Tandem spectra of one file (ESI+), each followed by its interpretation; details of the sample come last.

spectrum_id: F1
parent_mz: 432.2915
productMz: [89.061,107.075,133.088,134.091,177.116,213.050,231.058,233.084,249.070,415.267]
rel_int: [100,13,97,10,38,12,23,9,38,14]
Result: Tentative composition C24H38N3O4+. A better scan would help confirm this. (p = 0.65). tR 3.0 min.

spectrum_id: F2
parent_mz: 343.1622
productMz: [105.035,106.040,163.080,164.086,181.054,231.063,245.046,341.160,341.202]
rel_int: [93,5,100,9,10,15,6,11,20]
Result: Tentative composition C19H23N2O4+. A better scan would help confirm this. Some main peaks are unassigned, so the spectrum may be mixed. tR 2.9 min.

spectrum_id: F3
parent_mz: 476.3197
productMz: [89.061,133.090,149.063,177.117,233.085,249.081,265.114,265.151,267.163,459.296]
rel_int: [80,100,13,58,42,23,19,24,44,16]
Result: Losses from the precursor: NH3 to 459.296. Small ions: 89.061 C4H9O2+. Possible markers: 89.061 (polyethylene glycol unit). tR 3.1 min.

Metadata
Organism or sample type: Homo sapiens
Mass spectrometer: maXis
Preparation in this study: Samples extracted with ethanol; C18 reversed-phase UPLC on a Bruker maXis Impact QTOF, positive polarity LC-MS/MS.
Material: skin swab
Method: C18 RP-UPLC maXis Impact positive mode
Clinical group: healthy late preterm infant
